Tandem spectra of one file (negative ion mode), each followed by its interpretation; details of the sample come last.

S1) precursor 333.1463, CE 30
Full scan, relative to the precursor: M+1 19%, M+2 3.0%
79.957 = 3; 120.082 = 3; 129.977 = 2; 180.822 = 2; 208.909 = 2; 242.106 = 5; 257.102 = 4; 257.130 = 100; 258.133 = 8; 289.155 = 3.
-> Formula candidates: C17H21N2O5- (56% of fragment height). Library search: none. Retention 9.0 min.

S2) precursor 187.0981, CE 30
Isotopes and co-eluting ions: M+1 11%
61.988 = 3; 97.066 = 5 (C6H9O- loss of C3H6O3); 99.925 = 3; 123.081 = 3; 125.097 = 100 (C8H13O- loss of CH2O3); 126.101 = 3; 141.868 = 17; 143.108 = 3; 159.879 = 11; 187.098 = 62 (C9H15O4- precursor).
-> Tentative composition C9H15O4-. This spectrum alone may not be enough to confirm it. (p = 0.66). Retention 8.1 min.
Structure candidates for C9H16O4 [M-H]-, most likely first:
Azelaic acid, O=C(O)CCCCCCCC(=O)O, p=0.19
not listed, p=0.81

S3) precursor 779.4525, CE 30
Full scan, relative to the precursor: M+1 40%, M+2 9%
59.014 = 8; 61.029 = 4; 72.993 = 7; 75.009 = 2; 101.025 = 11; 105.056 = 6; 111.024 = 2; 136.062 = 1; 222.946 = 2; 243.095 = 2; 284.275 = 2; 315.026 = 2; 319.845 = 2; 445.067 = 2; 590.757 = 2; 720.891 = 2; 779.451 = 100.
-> No formula scored well. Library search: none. Retention 8.1 min.

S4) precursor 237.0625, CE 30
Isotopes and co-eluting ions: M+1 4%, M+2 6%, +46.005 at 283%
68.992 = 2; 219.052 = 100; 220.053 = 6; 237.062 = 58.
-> Neutral losses: H2O to 219.052. Formula candidates: C8H13O8- (62% of fragment height); C9H17O3S2- (70% of fragment height); C9H9N4O4- (68% of fragment height). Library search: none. Retention 8.0 min.

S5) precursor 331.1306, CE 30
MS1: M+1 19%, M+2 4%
83.944 = 3; 85.926 = 3; 134.062 = 3; 146.061 = 2; 193.840 = 2; 197.084 = 4; 212.108 = 19 (C14H14NO-); 226.076 = 5; 240.090 = 19 (C14H12N2O2-•); 255.114 = 100 (C15H15N2O2- loss of C2H4O3); 256.118 = 9.
-> Tentative composition C17H19N2O5-. (p = 0.66). Retention 8.8 min.

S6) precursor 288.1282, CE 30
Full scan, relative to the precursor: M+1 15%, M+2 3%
84.082 = 12 (C5H10N-); 96.960 = 12 (HO4S-); 115.059 = 13 (C6H11S-); 120.012 = 72 (C3H6NO2S-); 120.082 = 7 (C8H10N-); 157.106 = 19 (C9H17S-); 166.160 = 100 (C11H20N-); 210.151 = 19 (C12H20NO2- loss of CH2O2S); 244.138 = 47 (C12H22NO2S- loss of CO2); 288.127 = 81 (C13H22NO4S- precursor).
-> Tentative composition C13H22NO4S-. A better scan would help confirm this. (p = 0.77). Retention 8.7 min.

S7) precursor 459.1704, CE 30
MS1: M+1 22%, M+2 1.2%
51.021 = 5; 67.997 = 5; 68.001 = 2; 96.960 = 52 (HO4S-); 121.029 = 7 (C7H5O2-); 361.203 = 7; 397.115 = 2; 397.169 = 73 (C20H29O6S- loss of CH2O3); 397.222 = 2; 398.172 = 6; 459.170 = 100 (C21H31O9S- precursor).
-> Ion C21H31O9S-, likely [M-H]- of C21H32O9S; structure open. (p = 0.88). Retention 8.8 min.

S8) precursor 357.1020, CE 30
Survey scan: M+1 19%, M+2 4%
79.957 = 55; 80.965 = 2 (HO3S-); 107.919 = 1; 134.877 = 2; 163.077 = 3 (C10H11O2-); 174.187 = 2; 205.123 = 2; 215.902 = 2; 233.155 = 8 (C15H21O2-); 243.033 = 6 (C10H11O5S-); 276.263 = 2; 277.145 = 2; 357.102 = 100 (C16H21O7S- precursor).
-> Tentatively Cc1c(C)c2c(c(C)c1OS(=O)(=O)O)CCC(C)(CCC(=O)O)O2 (C16H22O7S, [M-H]-). (p = 0.67). Retention 9.0 min.
Structure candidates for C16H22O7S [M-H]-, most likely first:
Cc1c(C)c2c(c(C)c1OS(=O)(=O)O)CCC(C)(CCC(=O)O)O2, p=0.67
Cc1c(C)c(OS(=O)(=O)O)c(C)c(CCC2(C)CCC(=O)O2)c1O, p=0.09
not listed, p=0.24

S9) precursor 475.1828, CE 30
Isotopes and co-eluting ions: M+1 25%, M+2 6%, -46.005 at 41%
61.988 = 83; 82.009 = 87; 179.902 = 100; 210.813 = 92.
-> The ion is C21H31O12-. This ion alone may not settle the call. Some main peaks are unassigned, so the spectrum may be mixed. Retention 8.6 min.

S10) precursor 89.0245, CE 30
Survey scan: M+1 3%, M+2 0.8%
59.014 = 3 (C2H3O2- loss of CH2O); 71.014 = 5 (C3H3O2- loss of H2O); 76.891 = 2; 89.024 = 100 (C3H5O3- precursor).
-> Ion C3H5O3-, likely [M-H]- of C3H6O3; structure open. (p = 0.89). Retention 8.7 min.
Structure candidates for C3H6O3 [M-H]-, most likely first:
2-(hydroxymethyl)oxiran-2-ol, OCC1(O)CO1, p=0.30
Glyceraldehyde, O=CC(O)CO, p=0.16
Dihydroxyacetone, O=C(CO)CO, p=0.07
not listed, p=0.47

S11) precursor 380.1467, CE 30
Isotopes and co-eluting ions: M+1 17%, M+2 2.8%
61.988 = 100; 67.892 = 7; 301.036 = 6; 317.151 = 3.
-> Tentative composition C17H22N3O7-. A better scan would help confirm this. (p = 0.87). Retention 9.0 min.

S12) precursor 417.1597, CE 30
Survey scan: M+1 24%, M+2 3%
68.100 = 2; 79.957 = 13; 80.965 = 32 (HO3S-); 96.960 = 1; 142.820 = 1; 150.068 = 7 (C9H10O2-•); 157.087 = 14 (C8H13O3-); 162.069 = 5 (C10H10O2-•); 164.085 = 1; 177.092 = 9 (C11H13O2-); 179.108 = 8 (C11H15O2-); 262.131 = 1; 273.187 = 1; 319.192 = 1 (C19H27O4- loss of H2O4S); 322.177 = 1; 337.203 = 12 (C19H29O5- loss of SO3); 338.203 = 1; 417.159 = 100 (C19H29O8S- precursor).
-> Ion C19H29O8S-, likely [M-H]- of C19H30O8S; structure open. (p = 0.89). Retention 8.4 min.

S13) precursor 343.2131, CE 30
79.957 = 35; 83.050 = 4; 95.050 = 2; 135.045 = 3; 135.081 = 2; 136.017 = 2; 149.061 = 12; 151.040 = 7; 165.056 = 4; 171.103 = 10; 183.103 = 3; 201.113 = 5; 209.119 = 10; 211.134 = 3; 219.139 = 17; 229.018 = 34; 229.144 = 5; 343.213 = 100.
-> The ion is C18H31O6-. The spectrum may be mixed. Retention 8.7 min.

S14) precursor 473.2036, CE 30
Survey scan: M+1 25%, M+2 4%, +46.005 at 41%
59.014 = 3; 68.943 = 3; 68.947 = 2; 105.056 = 4; 121.030 = 100 (C7H5O2-); 473.203 = 78 (C22H33O11- precursor).
-> Tentative composition C22H33O11-. (p = 0.59). Retention 8.8 min.
Structure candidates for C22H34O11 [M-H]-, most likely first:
O=C(O)c1ccc(C(=O)OCCOCCOCCOCCOCCOCCOCCO)cc1 (in silico), p=0.08
O=C(O)c1ccccc1C(=O)OCCOCCOCCOCCOCCOCCOCCO (in silico), p=0.03
O=C(O)c1cccc(C(=O)OCCOCCOCCOCCOCCOCCOCCO)c1 (in silico), p=0.03
not listed, p=0.86

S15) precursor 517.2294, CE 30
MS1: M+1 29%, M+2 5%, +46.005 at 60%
59.014 = 5 (C2H3O2-); 61.029 = 3; 121.029 = 100 (C7H5O2-); 196.791 = 2; 226.104 = 2; 298.145 = 3; 340.182 = 2; 451.765 = 3; 479.037 = 3; 497.586 = 3; 517.230 = 81 (C24H37O12- precursor).
-> Tentative composition C24H37O12-. (p = 0.67). Retention 9.0 min.
Structure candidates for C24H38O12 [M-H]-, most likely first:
O=C(O)c1ccc(C(=O)OCCOCCOCCOCCOCCOCCOCCOCCO)cc1 (in silico), p=0.08
O=C(O)c1cccc(C(=O)OCCOCCOCCOCCOCCOCCOCCOCCO)c1 (in silico), p=0.03
O=C(O)OCCOCCOCCOCCOCCOCCOCCOCCOC(=O)c1ccccc1 (in silico), p=0.03
not listed, p=0.86

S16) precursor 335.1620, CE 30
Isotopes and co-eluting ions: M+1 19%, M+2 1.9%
50.039 = 3; 122.061 = 26 (C7H8NO-); 124.077 = 31 (C7H10NO-); 134.061 = 29 (C8H8NO-); 136.077 = 40 (C8H10NO-); 138.092 = 5 (C8H12NO-); 216.140 = 5 (C14H18NO-); 243.115 = 5 (C14H15N2O2- loss of C3H8O3); 259.145 = 100 (C15H19N2O2- loss of C2H4O3); 260.148 = 8; 303.136 = 24.
-> Ion C17H23N2O5-, likely [M-H]- of C17H24N2O5; structure open. (p = 0.73). Retention 8.2 min.

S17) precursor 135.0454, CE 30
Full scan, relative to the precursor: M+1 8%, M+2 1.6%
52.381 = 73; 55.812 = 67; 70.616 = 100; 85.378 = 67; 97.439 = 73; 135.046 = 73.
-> The ion is C8H7O2-. A better scan would help confirm this. Some main peaks are unassigned, so the spectrum may be mixed. Retention 8.4 min.

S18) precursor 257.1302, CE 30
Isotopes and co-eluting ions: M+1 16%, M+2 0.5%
95.050 = 1 (C6H7O-); 97.017 = 1; 120.046 = 1 (C7H6NO-); 124.077 = 6 (C7H10NO-); 134.061 = 2 (C8H8NO-); 136.077 = 2 (C8H10NO-); 161.072 = 3 (C9H9N2O- loss of C6H8O); 195.139 = 1; 213.067 = 1 (C12H9N2O2- loss of C3H8); 214.123 = 3 (C14H16NO- loss of HNCO); 227.083 = 1 (C13H11N2O2- loss of C2H6); 228.091 = 10 (C13H12N2O2-•); 242.107 = 11 (C14H14N2O2-•); 243.109 = 1; 257.130 = 100 (C15H17N2O2- precursor).
-> Tentative composition C15H17N2O2-. (p = 0.83). Retention 8.8 min.

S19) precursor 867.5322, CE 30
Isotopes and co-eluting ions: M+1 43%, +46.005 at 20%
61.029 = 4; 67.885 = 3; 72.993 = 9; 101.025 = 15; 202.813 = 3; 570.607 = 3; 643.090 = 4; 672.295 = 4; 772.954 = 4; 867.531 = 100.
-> No formula scored well. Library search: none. Retention 8.4 min.

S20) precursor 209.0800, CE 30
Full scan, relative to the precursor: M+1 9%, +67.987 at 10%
75.062 = 2; 81.925 = 2; 141.092 = 11 (C8H13O2- loss of CHNaO2); 181.084 = 13 (C8H14NaO3- loss of CO); 183.100 = 2; 188.037 = 2; 209.080 = 100 (C9H14NaO4- precursor).
-> Ion C9H14NaO4-, likely [M+Na-2H]- of C9H16O4; structure open. This ion alone may not settle the call. (p = 0.80). Retention 8.2 min.

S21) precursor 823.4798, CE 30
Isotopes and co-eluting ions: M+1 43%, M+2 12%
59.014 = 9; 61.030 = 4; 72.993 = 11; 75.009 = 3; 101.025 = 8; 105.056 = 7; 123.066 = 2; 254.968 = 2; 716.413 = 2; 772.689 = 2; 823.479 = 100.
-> No formula scored well. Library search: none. Retention 8.2 min.

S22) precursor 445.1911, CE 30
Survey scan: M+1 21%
68.030 = 6; 71.906 = 1; 96.960 = 42 (HO4S-); 158.008 = 1; 385.170 = 1; 415.179 = 2 (C20H31O7S- loss of CH2O); 445.191 = 100 (C21H33O8S- precursor).
-> Ion C21H33O8S-, likely [M-H]- of C21H34O8S; structure open. Likely class: Steroids and steroid derivatives. A better scan would help confirm this. (p = 0.90). Retention 8.3 min.
Structure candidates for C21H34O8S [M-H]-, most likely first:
CC12CCC(O)CC1CCC1C2C(OS(=O)(=O)O)CC2(C)C1CCC2(O)C(=O)CO (in silico), p=0.06
Ptilosteroid A, C=CC1C(O)C(O)C2C3CCC4C(O)C(O)C(OS(=O)(=O)O)CC4(C)C3CCC12C, p=0.04
CC12CCC(OS(=O)(=O)O)CC1CCC1C2C(O)CC2(C)C1CCC2(O)C(=O)CO (in silico), p=0.03
not listed, p=0.87

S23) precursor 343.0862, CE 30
79.957 = 21; 80.965 = 2 (HO3S-); 83.050 = 3 (C5H7O-); 97.066 = 2 (C6H9O-); 123.081 = 2 (C8H11O-); 136.016 = 3 (C7H4O3-•); 149.061 = 9 (C9H9O2-); 151.040 = 8 (C8H7O3-); 165.055 = 3 (C9H9O3-); 171.103 = 6 (C9H15O3-); 183.102 = 2 (C10H15O3-); 201.113 = 5; 209.119 = 7 (C12H17O3-); 211.134 = 2 (C12H19O3-); 219.139 = 10 (C14H19O2-); 229.018 = 24 (C9H9O5S-); 229.145 = 5; 343.086 = 100 (C15H19O7S- precursor).
-> Ion C15H19O7S-, likely [M-H]- of C15H20O7S; structure open. (p = 0.86) The spectrum may be mixed. Retention 8.7 min.
Structure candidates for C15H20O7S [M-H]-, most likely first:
gamma-CEHC sulfate, Cc1c(OS(=O)(=O)O)cc2c(c1C)OC(C)(CCC(=O)O)CC2, p=0.21
not listed, p=0.79

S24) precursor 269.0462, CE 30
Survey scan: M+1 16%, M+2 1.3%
68.032 = 1; 68.036 = 1; 169.065 = 1 (C12H9O- loss of C3O4); 173.060 = 1; 197.061 = 1 (C13H9O2- loss of C2O3); 213.056 = 1 (C13H9O3- loss of C2O2); 224.049 = 1; 225.056 = 1 (C14H9O3- loss of CO2); 240.043 = 1 (C14H8O4-•); 241.050 = 1 (C14H9O4- loss of CO); 269.046 = 100 (C15H9O5- precursor).
-> Tentatively O=c1c(-c2ccc(O)cc2)coc2c(O)c(O)ccc12 (C15H10O5, [M-H]-). Likely class: Isoflavonoids. (p = 0.64). Retention 8.3 min.
Structure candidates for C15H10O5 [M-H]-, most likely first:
O=c1c(-c2ccc(O)cc2)coc2c(O)c(O)ccc12, p=0.64
6,7,4'-Trihydroxyisoflavone, O=c1c(-c2ccc(O)cc2)coc2cc(O)c(O)cc12, p=0.09
Pelargonidin, [O-]c1cc2c(O)cc(O)cc2[o+]c1-c1ccc(O)cc1, p=0.06
not listed, p=0.21

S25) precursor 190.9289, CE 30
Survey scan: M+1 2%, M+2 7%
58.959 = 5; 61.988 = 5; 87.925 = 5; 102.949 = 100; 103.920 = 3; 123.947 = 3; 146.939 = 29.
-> Likely inorganic or metal-containing ion. (p = 0.80). Retention 9.0 min.

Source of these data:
Mass spectrometer: Thermo Scientific Q Exactive Plus
Accession: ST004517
